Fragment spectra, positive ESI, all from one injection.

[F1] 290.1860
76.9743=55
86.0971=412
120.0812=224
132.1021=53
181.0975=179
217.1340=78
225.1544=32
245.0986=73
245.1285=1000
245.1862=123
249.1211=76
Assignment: Precursor loses C2H7N to 245.1285. Small ions: 132.1021 C6H14NO2+, 120.0812 C8H10N+, 86.0971 C5H12N+. Formula candidates: C16H24N3O2+ (70% of fragment height). RT = 0.3 min

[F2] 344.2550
86.0970=1000 C5H12N+
185.1651=268 C10H21N2O+
199.1806=413 C11H23N2O+
213.1599=115 C11H21N2O2+
227.1754=135 C12H23N2O2+
231.1703=79 C11H23N2O3+
Assignment: [M+H]+ of C17H33N3O4; a weak lead is Val-Leu-Ile, CCC(C)C(NC(=O)C(CC(C)C)NC(=O)C(N)C(C)C)C(=O)O or something close to it. Likely class: Polypeptides. RT = 0.4 min

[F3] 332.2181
86.0970=313 C5H12N+
87.0559=61 C3H7N2O+
105.0662=23
128.1072=74 C7H14NO+
132.1021=45 C6H14NO2+
173.1286=1000 C8H17N2O2+
187.1441=32
201.1235=199 C9H17N2O3+
Assignment: [M+H]+ of C15H29N3O5; a weak lead is Ser-Ile-Leu, CCC(C)C(NC(=O)C(N)CO)C(=O)NC(CC(C)C)C(=O)O or something close to it. Likely class: Carboxylic acids and derivatives. RT = 0.4 min.
Chance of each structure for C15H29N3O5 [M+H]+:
Ser-Ile-Ile, CCC(C)C(NC(=O)C(NC(=O)C(N)CO)C(C)CC)C(=O)O (0.16)
Ser-Ile-Leu, CCC(C)C(NC(=O)C(N)CO)C(=O)NC(CC(C)C)C(=O)O (0.10)
Ser-Leu-Leu, CC(C)CC(NC(=O)C(CC(C)C)NC(=O)C(N)CO)C(=O)O (0.04)
Ser-Leu-Ile, CCC(C)C(NC(=O)C(CC(C)C)NC(=O)C(N)CO)C(=O)O (0.04)
none of these (0.66)

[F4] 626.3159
86.0606=293 C4H8NO+
86.0971=195 C5H12N+
114.0552=36
116.0710=162 C5H10NO2+
127.0868=301 C6H11N2O+
129.1025=41 C6H13N2O+
142.0500=60 C6H8NO3+
143.0818=102 C6H11N2O2+
143.1180=188 C7H15N2O+
155.0816=378 C7H11N2O2+
171.0765=480 C7H11N2O3+
171.1129=100 C8H15N2O2+
173.0922=202 C7H13N2O3+
183.0765=56 C8H11N2O3+
189.0871=522 C7H13N2O4+
203.1029=248 C8H15N2O4+
211.1082=77 C10H15N2O3+
240.1345=174 C11H18N3O3+
242.1130=42 C10H16N3O4+
245.1860=39
254.1500=44 C12H20N3O3+
258.1448=40
260.1245=123 C10H18N3O5+
268.1295=193 C12H18N3O4+
270.1451=527 C12H20N3O4+
286.1399=1000 C12H20N3O5+
311.2084=34
325.1497=39
339.2029=68
343.1612=44
373.1718=199 C15H25N4O7+
424.2198=40
456.2077=634
470.2250=663 C20H32N5O8+
527.2462=53 C22H35N6O9+ loss of C5H9NO
626.3152=238 C27H44N7O10+ precursor
Assignment: Likely formula C27H43N7O10 ([M+H]+, ion C27H44N7O10+). RT = 0.4 min

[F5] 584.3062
84.0813=29
86.0607=260 C4H8NO+
86.0971=161 C5H12N+
115.0871=42 C5H11N2O+
116.0710=45 C5H10NO2+
127.0869=222 C6H11N2O+
129.1021=26
141.1024=125 C7H13N2O+
143.0817=130 C6H11N2O2+
143.1181=154 C7H15N2O+
147.0759=22
155.0817=260 C7H11N2O2+
169.0974=208 C8H13N2O2+
169.1337=25
171.0766=383 C7H11N2O3+
171.1130=53 C8H15N2O2+
172.1077=23
173.0923=44 C7H13N2O3+
183.0764=27
183.1494=22
189.0872=234 C7H13N2O4+
197.1284=24
226.1186=106 C10H16N3O3+
229.1186=46 C10H17N2O4+
229.1547=32
244.1294=563 C10H18N3O4+
268.1294=131 C12H18N3O4+
283.1405=32
286.1399=369 C12H20N3O5+
300.1190=32
301.1508=93
311.1716=103
339.1668=161
343.1607=58
414.1992=1000 C17H28N5O7+
584.3078=76 C25H42N7O9+ precursor
Assignment: Ion formula probably C25H42N7O9+. RT = 0.4 min

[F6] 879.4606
86.0607=215 C4H8NO+
86.0971=190 C5H12N+
114.0556=60 C5H8NO2+
116.0712=43 C5H10NO2+
120.0810=129 C8H10N+
127.0869=550 C6H11N2O+
142.0497=35
143.0822=109 C6H11N2O2+
155.0816=497 C7H11N2O2+
159.0773=36
171.0767=263 C7H11N2O3+
183.0770=53 C8H11N2O3+
183.1136=39
183.1494=347 C10H19N2O+
187.1079=644 C8H15N2O3+
189.0887=67 C8H9N6+
211.1089=105 C10H15N2O3+
212.1038=45 C9H14N3O3+
228.1008=41
238.1193=81 C11H16N3O3+
244.1296=143 C10H18N3O4+
256.1301=51
268.1289=201 C12H18N3O4+
286.1406=61
325.1531=137 C15H17N8O+
325.1883=39
341.2228=37
357.1773=401
380.2259=36
381.2114=39
454.2299=1000
511.2511=320
693.3502=52
721.3904=107
826.9271=38
879.4583=546 C39H63N10O13+ precursor
Assignment: Ion formula probably C39H63N10O13+. RT = 0.4 min

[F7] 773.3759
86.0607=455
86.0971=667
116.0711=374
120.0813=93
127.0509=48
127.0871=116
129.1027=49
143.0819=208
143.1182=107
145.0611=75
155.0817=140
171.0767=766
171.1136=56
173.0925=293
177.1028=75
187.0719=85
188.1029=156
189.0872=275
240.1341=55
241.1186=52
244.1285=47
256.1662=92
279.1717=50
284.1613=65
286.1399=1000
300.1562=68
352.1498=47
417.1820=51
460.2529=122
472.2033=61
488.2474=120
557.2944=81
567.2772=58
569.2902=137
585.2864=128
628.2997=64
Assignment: Small ions: 173.0925 C7H13N2O3+, 171.1136 C8H15N2O2+, 171.0767 C7H11N2O3+, 155.0817 C7H11N2O2+, 145.0611 C5H9N2O3+, 143.1182 C7H15N2O+, 143.0819 C6H11N2O2+, 127.0871 C6H11N2O+, 120.0813 C8H10N+, 116.0711 C5H10NO2+, 86.0971 C5H12N+, 86.0607 C4H8NO+. RT = 0.5 min

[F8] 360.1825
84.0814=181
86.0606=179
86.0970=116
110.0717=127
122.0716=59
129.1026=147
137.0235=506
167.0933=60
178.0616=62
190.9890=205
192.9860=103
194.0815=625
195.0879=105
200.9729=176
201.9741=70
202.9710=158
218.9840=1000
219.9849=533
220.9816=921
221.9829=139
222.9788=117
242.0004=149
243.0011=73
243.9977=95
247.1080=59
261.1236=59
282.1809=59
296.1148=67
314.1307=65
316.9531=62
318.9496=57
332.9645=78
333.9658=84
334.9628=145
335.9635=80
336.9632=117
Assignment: Small ions: 167.0933 C7H11N4O+, 129.1026 C6H13N2O+, 122.0716 C6H8N3+, 110.0717 C5H8N3+, 86.0970 C5H12N+, 86.0606 C4H8NO+, 84.0814 C5H10N+. RT = 0.6 min

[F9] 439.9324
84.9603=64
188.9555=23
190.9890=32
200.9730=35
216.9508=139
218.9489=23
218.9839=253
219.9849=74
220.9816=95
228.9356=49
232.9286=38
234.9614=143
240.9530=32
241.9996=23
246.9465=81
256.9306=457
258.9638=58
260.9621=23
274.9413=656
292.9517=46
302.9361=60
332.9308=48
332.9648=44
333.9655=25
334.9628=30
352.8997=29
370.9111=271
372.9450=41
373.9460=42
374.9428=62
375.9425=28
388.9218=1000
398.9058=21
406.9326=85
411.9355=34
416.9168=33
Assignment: Likely inorganic or metal-containing ion. RT = 0.6 min

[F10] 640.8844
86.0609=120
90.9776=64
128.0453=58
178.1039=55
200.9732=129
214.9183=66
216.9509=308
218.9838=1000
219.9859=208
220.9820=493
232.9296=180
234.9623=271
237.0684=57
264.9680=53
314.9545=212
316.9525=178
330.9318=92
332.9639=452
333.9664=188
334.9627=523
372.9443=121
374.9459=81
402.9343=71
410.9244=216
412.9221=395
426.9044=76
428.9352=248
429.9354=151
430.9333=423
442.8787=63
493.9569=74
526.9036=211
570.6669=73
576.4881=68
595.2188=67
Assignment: Likely inorganic or metal-containing ion. RT = 0.6 min

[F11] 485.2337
84.0814=47 C5H10N+
86.0606=261 C4H8NO+
115.0870=43 C5H11N2O+
116.0709=62 C5H10NO2+
127.0868=210 C6H11N2O+
129.0660=50 C5H9N2O2+
129.1024=71 C6H13N2O+
141.1023=44 C7H13N2O+
143.0816=75 C6H11N2O2+
155.0816=184 C7H11N2O2+
157.0973=42 C7H13N2O2+
169.0972=53 C8H13N2O2+
171.0765=202 C7H11N2O3+
173.0922=71 C7H13N2O3+
183.0766=40
187.1079=196 C8H15N2O3+
189.0871=69 C7H13N2O4+
211.1078=40 C10H15N2O3+
224.1030=46 C10H14N3O3+
226.1188=170 C10H16N3O3+
235.1192=231 C11H15N4O2+
242.1136=90 C10H16N3O4+
244.1292=73 C10H18N3O4+
251.1503=83 C12H19N4O2+
260.1242=507 C10H18N3O5+
260.1966=35
268.1291=45 C12H18N3O4+
286.1391=35
313.1503=38
339.1664=50 C15H23N4O5+
352.1615=52 C15H22N5O5+
357.1768=1000 C15H25N4O6+
370.1721=63 C15H24N5O6+
414.1987=35
421.2068=57
485.2336=136 C20H33N6O8+ precursor
Assignment: Likely formula C20H32N6O8 ([M+H]+, ion C20H33N6O8+). Likely class: Polypeptides. RT = 0.7 min

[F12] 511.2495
84.0814=40 C5H10N+
86.0606=205 C4H8NO+
86.0970=35
110.0718=38
114.0552=32
115.0869=37
116.0709=109 C5H10NO2+
127.0868=1000 C6H11N2O+
132.0657=38
141.1023=56 C7H13N2O+
143.0816=63 C6H11N2O2+
143.1179=41 C7H15N2O+
155.0816=641 C7H11N2O2+
169.0972=65 C8H13N2O2+
171.0765=207 C7H11N2O3+
173.0923=110 C7H13N2O3+
183.0764=35
187.1078=354 C8H15N2O3+
189.0871=91 C7H13N2O4+
211.1075=52 C10H15N2O3+
226.1187=112 C10H16N3O3+
228.0980=38
229.1183=200 C10H17N2O4+
244.1292=88 C10H18N3O4+
250.1186=74 C12H16N3O3+
268.1291=170 C12H18N3O4+
286.1396=306 C12H20N3O5+
325.1508=137 C14H21N4O5+
339.1668=62 C15H23N4O5+
343.1610=33
357.1765=206 C15H25N4O6+
383.1922=417 C17H27N4O6+
396.1881=87 C17H26N5O6+
454.2298=62 C20H32N5O7+ loss of C2H3NO
493.2411=57 C22H33N6O7+ loss of H2O
511.2521=763 C22H35N6O8+ precursor
Assignment: Likely formula C22H34N6O8 ([M+H]+, ion C22H35N6O8+). A better scan would help confirm this. RT = 0.7 min

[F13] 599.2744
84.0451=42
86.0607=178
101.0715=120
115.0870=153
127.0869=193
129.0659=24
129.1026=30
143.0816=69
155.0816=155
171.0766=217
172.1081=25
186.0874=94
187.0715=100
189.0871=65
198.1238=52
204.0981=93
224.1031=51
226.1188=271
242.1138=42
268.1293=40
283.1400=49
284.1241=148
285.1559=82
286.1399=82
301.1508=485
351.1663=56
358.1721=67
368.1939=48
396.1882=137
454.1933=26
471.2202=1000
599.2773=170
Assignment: Small ions: 171.0766 C7H11N2O3+, 155.0816 C7H11N2O2+, 143.0816 C6H11N2O2+, 127.0869 C6H11N2O+, 115.0870 C5H11N2O+, 101.0715 C4H9N2O+, 86.0607 C4H8NO+. RT = 0.7 min

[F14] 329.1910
84.0814=77 C5H10N+
86.0606=96 C4H8NO+
86.0970=38
112.0874=43 C5H10N3+
114.1030=59 C5H12N3+
115.0870=42 C5H11N2O+
116.0710=120 C5H10NO2+
127.0869=1000 C6H11N2O+
128.0707=58 C6H10NO2+
129.1025=82 C6H13N2O+
130.0977=34
140.0817=25
143.0816=30
145.0974=52 C6H13N2O2+
152.0820=45 C7H10N3O+
155.0817=993 C7H11N2O2+
157.0974=86 C7H13N2O2+
158.0925=82 C6H12N3O2+
169.1337=52 C9H17N2O+
171.0764=63 C7H11N2O3+
173.0924=172 C7H13N2O3+
175.1194=399 C6H15N4O2+
197.1286=30
215.1143=65 C8H15N4O3+
226.1551=128 C11H20N3O2+
242.1503=64 C11H20N3O3+ loss of C2H5N3O
250.1666=27
254.1499=188 C12H20N3O3+ loss of CH5N3O
255.1459=33
260.1604=47 C11H22N3O4+ loss of C2H3N3
272.1601=40
276.1450=29
293.1721=40 C13H21N6O2+ loss of 2 H2O
311.1823=29
312.1667=88 C13H22N5O4+ loss of NH3
329.1935=923 C13H25N6O4+ precursor
Assignment: Likely formula C13H24N6O4 ([M+H]+, ion C13H25N6O4+). RT = 0.8 min

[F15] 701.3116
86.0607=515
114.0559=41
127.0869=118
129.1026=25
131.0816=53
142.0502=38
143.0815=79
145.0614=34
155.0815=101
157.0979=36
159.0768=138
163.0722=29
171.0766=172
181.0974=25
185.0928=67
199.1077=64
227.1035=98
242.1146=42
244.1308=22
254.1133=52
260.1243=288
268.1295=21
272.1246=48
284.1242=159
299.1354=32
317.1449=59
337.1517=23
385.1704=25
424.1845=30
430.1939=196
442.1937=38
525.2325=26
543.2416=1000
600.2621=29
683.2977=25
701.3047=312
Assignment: Small ions: 171.0766 C7H11N2O3+, 159.0768 C6H11N2O3+, 155.0815 C7H11N2O2+, 143.0815 C6H11N2O2+, 131.0816 C5H11N2O2+, 127.0869 C6H11N2O+, 86.0607 C4H8NO+. RT = 0.8 min

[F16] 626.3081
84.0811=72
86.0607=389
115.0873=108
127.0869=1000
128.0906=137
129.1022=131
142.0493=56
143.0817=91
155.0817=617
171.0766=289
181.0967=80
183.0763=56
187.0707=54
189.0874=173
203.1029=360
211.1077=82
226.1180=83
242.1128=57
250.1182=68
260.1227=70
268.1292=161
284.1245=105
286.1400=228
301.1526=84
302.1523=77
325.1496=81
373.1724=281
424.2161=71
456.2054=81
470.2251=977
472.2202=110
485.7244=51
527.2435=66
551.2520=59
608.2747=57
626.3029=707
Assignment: Small ions: 171.0766 C7H11N2O3+, 155.0817 C7H11N2O2+, 143.0817 C6H11N2O2+, 129.1022 C6H13N2O+, 127.0869 C6H11N2O+, 115.0873 C5H11N2O+, 86.0607 C4H8NO+, 84.0811 C5H10N+. Formula candidates: C33H44N3O9+ (93% of fragment height). RT = 0.8 min

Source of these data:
Species: Alteromonas
MS platform: Q Exactive
Sample: medium: iron-free medium; extract: PPL SPE, not acidified; genotype: wild type
Title: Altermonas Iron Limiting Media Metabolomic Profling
